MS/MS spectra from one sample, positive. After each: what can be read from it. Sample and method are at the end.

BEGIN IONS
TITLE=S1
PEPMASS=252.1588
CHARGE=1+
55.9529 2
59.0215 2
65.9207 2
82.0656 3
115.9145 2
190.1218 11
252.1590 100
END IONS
Tentative composition C14H22NO3+. Estimated probability 0.66. Eluted at 109 s.

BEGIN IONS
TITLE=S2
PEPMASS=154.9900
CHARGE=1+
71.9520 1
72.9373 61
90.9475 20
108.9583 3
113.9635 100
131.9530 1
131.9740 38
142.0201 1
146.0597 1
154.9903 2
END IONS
Likely inorganic or metal-containing ion. Estimated probability 0.80. Eluted at 110 s.

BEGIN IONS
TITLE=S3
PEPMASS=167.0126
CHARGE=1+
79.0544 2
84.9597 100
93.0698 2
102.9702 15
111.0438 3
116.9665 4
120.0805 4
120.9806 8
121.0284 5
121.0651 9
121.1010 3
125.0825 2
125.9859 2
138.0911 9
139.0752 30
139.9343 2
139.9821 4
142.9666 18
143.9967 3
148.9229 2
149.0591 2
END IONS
Probably not a sample metabolite as such: calcium adduct ion, CaC5H7N2O2+. Estimated probability 0.71. Eluted at 110 s.

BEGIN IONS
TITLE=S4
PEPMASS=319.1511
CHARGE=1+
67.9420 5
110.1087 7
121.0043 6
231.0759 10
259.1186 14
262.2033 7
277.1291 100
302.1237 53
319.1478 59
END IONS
Tentative formulas, best first: C14H27N2O2S2+, score 0.09. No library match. Eluted at 112 s.

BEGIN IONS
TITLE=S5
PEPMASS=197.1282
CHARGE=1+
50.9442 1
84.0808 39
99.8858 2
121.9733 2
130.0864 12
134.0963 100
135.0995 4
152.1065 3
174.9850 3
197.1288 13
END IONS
Likely alpha-Amino-1H-pyrrole-1-hexanoic acid, NC(CCCCn1cccc1)C(=O)O (C10H16N2O2, [M+H]+). Likely class: Carboxylic acids and derivatives. Estimated probability 0.72. Eluted at 113 s.
Candidates for C10H16N2O2 [M+H]+, with the chance of each: 72% alpha-Amino-1H-pyrrole-1-hexanoic acid, NC(CCCCn1cccc1)C(=O)O; 28% other

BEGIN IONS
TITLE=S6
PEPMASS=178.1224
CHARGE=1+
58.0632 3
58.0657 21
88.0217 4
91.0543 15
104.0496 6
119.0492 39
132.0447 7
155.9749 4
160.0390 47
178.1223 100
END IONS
Precursor loses C3H9N to 119.0492. Likely formula C11H15NO ([M+H]+, ion C11H16NO+). Estimated probability 0.92. Eluted at 114 s.

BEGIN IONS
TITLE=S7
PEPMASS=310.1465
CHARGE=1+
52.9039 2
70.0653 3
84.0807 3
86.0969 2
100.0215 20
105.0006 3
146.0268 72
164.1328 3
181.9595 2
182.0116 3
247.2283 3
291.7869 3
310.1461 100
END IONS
Tentative composition C16H24NO3S+. A better scan would help confirm this. Estimated probability 0.76. Eluted at 116 s.

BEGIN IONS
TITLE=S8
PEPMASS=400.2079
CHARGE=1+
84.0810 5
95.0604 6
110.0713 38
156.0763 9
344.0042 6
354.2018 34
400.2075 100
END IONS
Precursor loses CH2O2 to 354.2018. Likely formula C18H29N3O7 ([M+H]+, ion C18H30N3O7+). A better scan would help confirm this. Estimated probability 0.74. Eluted at 117 s.
Candidates for C18H29N3O7 [M+H]+, with the chance of each: 9% O=C(CCCCCCCC(=O)OCC(O)CO)NC(Cc1cnc[nH]1)C(=O)O (in silico); 3% CCC(CO)(CO)COC(=O)CCCCC(=O)NC(Cc1cnc[nH]1)C(=O)O (in silico); 88% other

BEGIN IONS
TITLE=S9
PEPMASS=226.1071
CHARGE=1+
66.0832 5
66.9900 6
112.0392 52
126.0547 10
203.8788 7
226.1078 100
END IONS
Likely formula C11H15NO4 ([M+H]+, ion C11H16NO4+). Estimated probability 0.77. Eluted at 117 s.

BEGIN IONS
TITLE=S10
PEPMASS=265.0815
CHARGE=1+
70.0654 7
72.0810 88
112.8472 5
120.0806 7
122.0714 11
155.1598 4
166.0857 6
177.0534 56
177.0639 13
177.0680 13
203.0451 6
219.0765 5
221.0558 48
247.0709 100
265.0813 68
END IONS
Precursor loses H2O to 247.0709. Tentative composition C12H13N2O5+. Eluted at 119 s.

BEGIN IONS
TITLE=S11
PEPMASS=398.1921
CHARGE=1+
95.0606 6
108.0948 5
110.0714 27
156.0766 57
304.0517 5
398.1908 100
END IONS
Likely formula C18H27N3O7 ([M+H]+, ion C18H28N3O7+). A better scan would help confirm this. Estimated probability 0.86. Eluted at 120 s.

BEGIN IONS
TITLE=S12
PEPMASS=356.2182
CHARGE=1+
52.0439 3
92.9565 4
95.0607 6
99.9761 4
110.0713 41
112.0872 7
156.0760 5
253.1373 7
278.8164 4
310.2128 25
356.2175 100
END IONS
Precursor loses CH2O2 to 310.2128. Likely formula C17H29N3O5 ([M+H]+, ion C17H30N3O5+). Likely class: Carboxylic acids and derivatives. A better scan would help confirm this. Estimated probability 0.75. Eluted at 120 s.

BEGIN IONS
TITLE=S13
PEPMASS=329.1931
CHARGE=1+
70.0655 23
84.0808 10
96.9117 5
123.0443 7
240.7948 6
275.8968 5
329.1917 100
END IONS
Fragments with one fitting formula: 123.0443 C7H7O2+, 84.0808 C5H10N+, 70.0655 C4H8N+. Commonly read as 84.0808 (lysine or pipecolate immonium), 70.0655 (proline immonium), though other structures fit. No formula scored well. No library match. Eluted at 121 s.

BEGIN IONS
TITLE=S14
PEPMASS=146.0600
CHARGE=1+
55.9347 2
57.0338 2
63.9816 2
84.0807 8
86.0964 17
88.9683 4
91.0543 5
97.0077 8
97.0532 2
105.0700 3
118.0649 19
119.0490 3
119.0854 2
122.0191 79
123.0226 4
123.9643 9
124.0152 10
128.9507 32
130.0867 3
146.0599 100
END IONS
Precursor loses CO to 118.0649. The ion is C9H8NO+. A better scan would help confirm this. Some main peaks are unassigned, so the spectrum may be mixed. Eluted at 123 s.

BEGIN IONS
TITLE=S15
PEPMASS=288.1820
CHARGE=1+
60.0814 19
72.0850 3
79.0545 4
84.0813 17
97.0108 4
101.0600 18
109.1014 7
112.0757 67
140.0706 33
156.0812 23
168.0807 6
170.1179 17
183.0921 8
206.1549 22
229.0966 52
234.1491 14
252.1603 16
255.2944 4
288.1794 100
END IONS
Precursor loses 2 H2O to 252.1603. Fragments with one fitting formula: 170.1179 C9H16NO2+, 140.0706 C7H10NO2+, 112.0757 C6H10NO+, 101.0600 C5H9O2+, 84.0813 C5H10N+. Commonly read as 84.0813 (lysine or pipecolate immonium), though other structures fit. No formula scored well. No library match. Eluted at 123 s.

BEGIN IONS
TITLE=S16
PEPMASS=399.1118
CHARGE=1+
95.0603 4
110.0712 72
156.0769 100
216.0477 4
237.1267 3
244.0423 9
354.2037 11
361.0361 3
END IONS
Fragments with one fitting formula: 156.0769 C6H10N3O2+, 110.0712 C5H8N3+. Commonly read as 110.0712 (histidine immonium), though other structures fit. Tentative formulas, best first: C19H19N4O4S+, score 0.70. If right, neutral C19H18N4O4S, [M+H]+. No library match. Eluted at 123 s.

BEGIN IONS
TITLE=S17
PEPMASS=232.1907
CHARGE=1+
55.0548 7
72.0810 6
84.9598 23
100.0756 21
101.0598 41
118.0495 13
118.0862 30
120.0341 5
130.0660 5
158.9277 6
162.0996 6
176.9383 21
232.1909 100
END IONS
Tentative composition C12H26NO3+. Estimated probability 0.58. Eluted at 124 s.

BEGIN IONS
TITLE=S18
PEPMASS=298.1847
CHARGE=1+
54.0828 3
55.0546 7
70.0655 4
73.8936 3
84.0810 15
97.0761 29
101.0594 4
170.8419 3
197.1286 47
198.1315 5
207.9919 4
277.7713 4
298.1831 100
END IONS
Fragments with one fitting formula: 101.0594 C5H9O2+, 97.0761 C5H9N2+, 84.0810 C5H10N+, 70.0655 C4H8N+, 55.0546 C4H7+. Commonly read as 84.0810 (lysine or pipecolate immonium), though other structures fit. No formula scored well. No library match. Eluted at 125 s.

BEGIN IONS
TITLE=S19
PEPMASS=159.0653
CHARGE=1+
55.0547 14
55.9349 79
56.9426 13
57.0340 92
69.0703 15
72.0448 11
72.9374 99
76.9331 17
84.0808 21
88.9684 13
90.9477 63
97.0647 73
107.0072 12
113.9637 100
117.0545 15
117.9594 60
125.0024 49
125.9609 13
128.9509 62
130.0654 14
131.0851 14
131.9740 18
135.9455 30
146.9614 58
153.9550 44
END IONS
Precursor loses C2H2O to 117.0545. Fragments with one fitting formula: 117.0545 C5H9O3+, 97.0647 C6H9O+, 69.0703 C5H9+, 57.0340 C3H5O+, 55.0547 C4H7+. No formula scored well. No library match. Eluted at 125 s.

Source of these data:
Species: Mus musculus
Acquired on: Q Exactive
Treatment: BBS (control)
Time: surgery
Strain: C57BL/6N
Material: stool
Latitude and longitude as deposited: 42.06 N, 87.67 W
Method: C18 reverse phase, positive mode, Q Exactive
Extract: methanol-water (1:1)
Sleep: ad libitum
Title: ONR Primary - Stool
